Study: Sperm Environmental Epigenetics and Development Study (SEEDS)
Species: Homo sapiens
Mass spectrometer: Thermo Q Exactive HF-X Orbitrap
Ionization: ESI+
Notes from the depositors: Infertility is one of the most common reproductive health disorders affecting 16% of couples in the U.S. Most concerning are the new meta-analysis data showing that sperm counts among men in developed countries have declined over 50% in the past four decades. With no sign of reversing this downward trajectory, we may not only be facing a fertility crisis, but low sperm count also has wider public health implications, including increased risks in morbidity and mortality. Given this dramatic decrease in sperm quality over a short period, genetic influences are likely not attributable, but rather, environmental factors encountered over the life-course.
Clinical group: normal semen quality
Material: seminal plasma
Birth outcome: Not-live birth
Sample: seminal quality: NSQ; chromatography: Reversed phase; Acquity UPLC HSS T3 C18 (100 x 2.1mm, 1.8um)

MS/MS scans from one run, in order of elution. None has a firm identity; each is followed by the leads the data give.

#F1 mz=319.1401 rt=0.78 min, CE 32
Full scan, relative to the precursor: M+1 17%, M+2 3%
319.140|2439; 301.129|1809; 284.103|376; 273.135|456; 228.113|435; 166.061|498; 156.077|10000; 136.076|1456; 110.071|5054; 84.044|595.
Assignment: Precursor loses H2O to 301.129. Likely YH dipeptide, NC(Cc1ccc(O)cc1)C(=O)NC(Cc1cnc[nH]1)C(=O)O or a close isomer (C15H18N4O4, [M+H]+).
Ranked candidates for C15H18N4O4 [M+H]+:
  YH dipeptide, NC(Cc1ccc(O)cc1)C(=O)NC(Cc1cnc[nH]1)C(=O)O, p=0.75
  none of these, p=0.25

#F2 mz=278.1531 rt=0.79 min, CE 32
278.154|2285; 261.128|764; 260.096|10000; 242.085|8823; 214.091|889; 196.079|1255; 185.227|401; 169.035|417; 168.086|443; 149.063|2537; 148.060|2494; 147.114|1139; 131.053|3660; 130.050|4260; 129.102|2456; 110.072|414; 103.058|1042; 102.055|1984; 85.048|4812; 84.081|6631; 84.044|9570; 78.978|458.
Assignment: Tentative composition C11H22N3O5+. The selected precursor is its M+2 isotope peak. The spectrum may be mixed.

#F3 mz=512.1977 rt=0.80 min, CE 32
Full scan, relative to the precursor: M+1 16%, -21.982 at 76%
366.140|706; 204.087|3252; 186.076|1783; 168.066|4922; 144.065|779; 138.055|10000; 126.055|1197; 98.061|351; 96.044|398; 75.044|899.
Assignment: Tentatively globo-H, CC(=O)NC1C(O)OC(CO)C(O)C1OC1OC(CO)C(O)C(O)C1OC1OC(C)C(O)C(O)C1O or a related isomer (C20H35NO15, [M+H-H2O]+). Likely class: Organooxygen compounds.
Ranked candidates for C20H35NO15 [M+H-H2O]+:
  globo-H, CC(=O)NC1C(O)OC(CO)C(O)C1OC1OC(CO)C(O)C(O)C1OC1OC(C)C(O)C(O)C1O, p=0.31
  Glycan Le-X Trisaccharide, CC(=O)NC1C(O)OC(CO)C(OC2OC(CO)C(O)C(O)C2O)C1OC1OC(C)C(O)C(O)C1O, p=0.08
  Glycan Le-A Trisaccharide, CC(=O)NC1C(O)OC(CO)C(OC2OC(C)C(O)C(O)C2O)C1OC1OC(CO)C(O)C(O)C1O, p=0.06
  none of these, p=0.55

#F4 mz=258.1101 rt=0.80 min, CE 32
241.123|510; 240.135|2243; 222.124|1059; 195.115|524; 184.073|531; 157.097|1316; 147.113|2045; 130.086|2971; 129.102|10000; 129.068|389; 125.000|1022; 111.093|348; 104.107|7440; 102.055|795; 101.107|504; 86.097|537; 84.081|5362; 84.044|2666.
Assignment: Ion formula C8H21NO6P+; adduct and structure open. The spectrum may be mixed.

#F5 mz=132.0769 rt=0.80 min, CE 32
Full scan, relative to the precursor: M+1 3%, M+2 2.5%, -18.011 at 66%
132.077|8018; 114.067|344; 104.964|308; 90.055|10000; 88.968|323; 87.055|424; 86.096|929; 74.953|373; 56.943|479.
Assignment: Tentatively Creatine, CN(CC(=O)O)C(=N)N (C4H9N3O2, [M+H]+). A better scan would help confirm this.
Ranked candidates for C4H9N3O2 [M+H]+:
  Creatine, CN(CC(=O)O)C(=N)N, p=0.65
  none of these, p=0.35

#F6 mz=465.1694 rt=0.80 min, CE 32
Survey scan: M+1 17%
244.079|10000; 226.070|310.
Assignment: Tentatively N-Acetyl-D-Mannosamine, CC(=O)NC(C=O)C(O)C(O)C(O)CO (C8H15NO6, [2M+Na]+). This ion alone may not settle the call.

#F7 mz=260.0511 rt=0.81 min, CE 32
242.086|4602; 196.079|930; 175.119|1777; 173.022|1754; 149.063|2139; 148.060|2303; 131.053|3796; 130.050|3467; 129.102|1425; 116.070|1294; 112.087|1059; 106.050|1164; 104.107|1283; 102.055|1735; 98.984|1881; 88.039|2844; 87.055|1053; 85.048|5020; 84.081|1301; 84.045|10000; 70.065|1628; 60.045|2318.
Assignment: By mass alone: 130.050 C5H8NO3+, 88.039 C3H6NO2+, 84.045 C4H6NO+. No confident formula. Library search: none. The spectrum may be mixed.

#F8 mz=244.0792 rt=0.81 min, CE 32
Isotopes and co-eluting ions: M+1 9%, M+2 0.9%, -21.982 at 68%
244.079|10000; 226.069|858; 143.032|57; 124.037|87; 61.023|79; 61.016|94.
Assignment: Precursor loses H2O to 226.069. Tentatively N-Acetyl-D-Mannosamine, CC(=O)NC(C=O)C(O)C(O)C(O)CO (C8H15NO6, [M+Na]+).
Ranked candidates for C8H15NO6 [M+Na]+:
  N-Acetyl-D-Mannosamine, CC(=O)NC(C=O)C(O)C(O)C(O)CO, p=0.68
  N-acetylglucosamine, CC(=O)NC1C(O)OC(CO)C(O)C1O, p=0.07
  none of these, p=0.25

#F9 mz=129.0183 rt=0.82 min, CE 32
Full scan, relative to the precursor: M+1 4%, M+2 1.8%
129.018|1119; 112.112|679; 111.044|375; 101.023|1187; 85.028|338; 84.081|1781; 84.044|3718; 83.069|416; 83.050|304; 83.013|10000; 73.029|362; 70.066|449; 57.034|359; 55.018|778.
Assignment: Precursor loses CO to 101.023, CH2O2 to 83.013. By mass alone: 101.023 C4H5O3+, 83.013 C4H3O2+, 55.018 C3H3O+. No confident formula. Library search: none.

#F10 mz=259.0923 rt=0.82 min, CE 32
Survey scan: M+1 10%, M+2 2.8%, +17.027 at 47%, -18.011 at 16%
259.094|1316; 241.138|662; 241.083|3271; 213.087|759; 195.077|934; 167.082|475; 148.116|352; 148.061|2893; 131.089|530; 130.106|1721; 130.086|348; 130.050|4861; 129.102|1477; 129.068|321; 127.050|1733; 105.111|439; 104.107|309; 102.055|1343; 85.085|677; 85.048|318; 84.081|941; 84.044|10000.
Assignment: Precursor loses C5H7NO3 to 130.050, C5H8O4 to 127.050. Tentatively Glu-glu, NC(CCC(=O)O)C(=O)NC(CCC(=O)O)C(=O)O or a related isomer (C10H16N2O7, [M+H-H2O]+). Likely class: Carboxylic acids and derivatives.
Ranked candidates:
  Glu-glu, NC(CCC(=O)O)C(=O)NC(CCC(=O)O)C(=O)O as [M+H-H2O]+, p=0.33
  PyroGlu-Glu, O=C(O)CCC(NC(=O)C1CCC(=O)N1)C(=O)O as [M+H]+, p=0.17
  .gamma.-Glutamyl-L-glutamic Acid, NC(CCC(=O)NC(CCC(=O)O)C(=O)O)C(=O)O as [M+H-H2O]+, p=0.08
  none of these, p=0.42

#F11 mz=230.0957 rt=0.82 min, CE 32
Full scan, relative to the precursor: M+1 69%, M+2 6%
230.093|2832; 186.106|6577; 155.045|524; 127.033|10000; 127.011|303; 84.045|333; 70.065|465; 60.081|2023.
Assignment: Precursor loses CO2 to 186.106. By mass alone: 60.081 C3H10N+. No confident formula. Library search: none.

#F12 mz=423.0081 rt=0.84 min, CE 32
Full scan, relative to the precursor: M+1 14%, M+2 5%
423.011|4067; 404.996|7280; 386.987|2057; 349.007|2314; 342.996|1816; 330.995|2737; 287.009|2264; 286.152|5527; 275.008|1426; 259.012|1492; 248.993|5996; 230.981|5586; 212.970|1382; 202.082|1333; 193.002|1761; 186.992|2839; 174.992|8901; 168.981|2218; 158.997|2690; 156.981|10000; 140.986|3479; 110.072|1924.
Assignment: Precursor loses 2 H2O to 386.987, C2H2O3 to 349.007. No confident formula. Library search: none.

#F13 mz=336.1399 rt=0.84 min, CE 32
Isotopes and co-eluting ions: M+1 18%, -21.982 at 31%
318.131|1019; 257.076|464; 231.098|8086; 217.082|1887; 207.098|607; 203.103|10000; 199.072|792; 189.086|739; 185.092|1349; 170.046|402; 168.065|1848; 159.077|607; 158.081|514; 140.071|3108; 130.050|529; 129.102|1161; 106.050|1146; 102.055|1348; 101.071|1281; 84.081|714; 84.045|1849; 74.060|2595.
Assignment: Tentatively Thr-Glu-Ser, CC(O)C(N)C(=O)NC(CCC(=O)O)C(=O)NC(CO)C(=O)O or a related isomer (C12H21N3O8, [M+H]+). Likely class: Polypeptides.
Ranked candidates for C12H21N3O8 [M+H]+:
  Thr-Glu-Ser, CC(O)C(N)C(=O)NC(CCC(=O)O)C(=O)NC(CO)C(=O)O, p=0.38
  none of these, p=0.62

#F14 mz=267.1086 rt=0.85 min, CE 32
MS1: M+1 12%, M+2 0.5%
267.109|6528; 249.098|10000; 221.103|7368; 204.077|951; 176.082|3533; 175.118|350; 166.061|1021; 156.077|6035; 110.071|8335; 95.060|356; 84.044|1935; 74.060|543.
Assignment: Precursor loses H2O to 249.098, CH2O2 to 221.103. Tentatively O=C1CCC(C(=O)NC(Cc2cnc[nH]2)C(=O)O)N1 or a related isomer (C11H14N4O4, [M+H]+). Likely class: Carboxylic acids and derivatives.
Ranked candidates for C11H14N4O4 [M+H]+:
  O=C1CCC(C(=O)NC(Cc2cnc[nH]2)C(=O)O)N1, p=0.61
  none of these, p=0.39

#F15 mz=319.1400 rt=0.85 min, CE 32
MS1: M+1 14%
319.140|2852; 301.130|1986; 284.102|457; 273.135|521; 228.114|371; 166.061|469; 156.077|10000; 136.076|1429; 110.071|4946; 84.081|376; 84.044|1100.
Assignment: Precursor loses H2O to 301.130. Likely YH dipeptide, NC(Cc1ccc(O)cc1)C(=O)NC(Cc1cnc[nH]1)C(=O)O or a close isomer (C15H18N4O4, [M+H]+).
Ranked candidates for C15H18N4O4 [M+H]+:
  YH dipeptide, NC(Cc1ccc(O)cc1)C(=O)NC(Cc1cnc[nH]1)C(=O)O, p=0.75
  none of these, p=0.25

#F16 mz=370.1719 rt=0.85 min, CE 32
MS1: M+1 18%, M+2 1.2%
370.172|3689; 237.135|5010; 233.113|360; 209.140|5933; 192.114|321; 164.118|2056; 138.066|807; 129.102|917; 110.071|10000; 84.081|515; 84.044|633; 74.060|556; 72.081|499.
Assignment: Tentatively CC(C)C(NC(=O)C(N)Cc1cnc[nH]1)C(=O)NC(CC(=O)O)C(=O)O or a related isomer (C15H23N5O6, [M+H]+).
Ranked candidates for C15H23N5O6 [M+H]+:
  CC(C)C(NC(=O)C(N)Cc1cnc[nH]1)C(=O)NC(CC(=O)O)C(=O)O, p=0.53
  none of these, p=0.47

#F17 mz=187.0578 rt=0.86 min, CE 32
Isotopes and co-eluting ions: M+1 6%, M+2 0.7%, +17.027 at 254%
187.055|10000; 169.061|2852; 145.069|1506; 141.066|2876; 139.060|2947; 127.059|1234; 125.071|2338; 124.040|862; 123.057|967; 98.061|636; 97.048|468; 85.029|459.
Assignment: By mass alone: 141.066 C6H9N2O2+. No confident formula. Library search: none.

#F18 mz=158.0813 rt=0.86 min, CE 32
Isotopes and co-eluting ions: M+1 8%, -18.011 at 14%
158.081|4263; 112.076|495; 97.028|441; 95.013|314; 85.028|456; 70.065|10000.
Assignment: Ion formula C7H12NO3+; adduct and structure open. Likely class: Carboxylic acids and derivatives. A better scan would help confirm this.

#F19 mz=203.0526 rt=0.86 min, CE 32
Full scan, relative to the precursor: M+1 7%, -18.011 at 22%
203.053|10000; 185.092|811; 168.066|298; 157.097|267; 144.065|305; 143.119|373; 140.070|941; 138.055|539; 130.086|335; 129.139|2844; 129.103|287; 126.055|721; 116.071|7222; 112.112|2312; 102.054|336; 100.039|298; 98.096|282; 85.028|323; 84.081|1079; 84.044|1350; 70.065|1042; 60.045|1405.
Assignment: By mass alone: 126.055 C6H8NO2+, 84.044 C4H6NO+, 60.045 C2H6NO+. No confident formula. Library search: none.

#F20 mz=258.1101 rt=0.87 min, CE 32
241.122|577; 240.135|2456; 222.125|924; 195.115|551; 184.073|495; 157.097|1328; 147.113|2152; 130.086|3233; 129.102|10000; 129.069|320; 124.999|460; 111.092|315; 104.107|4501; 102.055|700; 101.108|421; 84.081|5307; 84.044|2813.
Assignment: Ion formula C8H21NO6P+; adduct and structure open. The spectrum may be mixed.

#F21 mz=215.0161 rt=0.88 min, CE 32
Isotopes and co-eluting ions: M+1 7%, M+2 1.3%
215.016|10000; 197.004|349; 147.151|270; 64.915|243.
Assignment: Tentative composition C6H8NaO7+.

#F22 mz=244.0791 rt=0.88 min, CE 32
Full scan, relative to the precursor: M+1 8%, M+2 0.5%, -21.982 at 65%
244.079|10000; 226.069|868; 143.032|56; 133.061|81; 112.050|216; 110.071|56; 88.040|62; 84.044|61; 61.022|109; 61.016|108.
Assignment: Precursor loses H2O to 226.069. Tentatively N-acetylglucosamine, CC(=O)NC1C(O)OC(CO)C(O)C1O or a related isomer (C8H15NO6, [M+Na]+).
Ranked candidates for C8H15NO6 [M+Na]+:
  N-acetylglucosamine, CC(=O)NC1C(O)OC(CO)C(O)C1O, p=0.37
  N-Acetyl-D-Mannosamine, CC(=O)NC(C=O)C(O)C(O)C(O)CO, p=0.11
  none of these, p=0.52
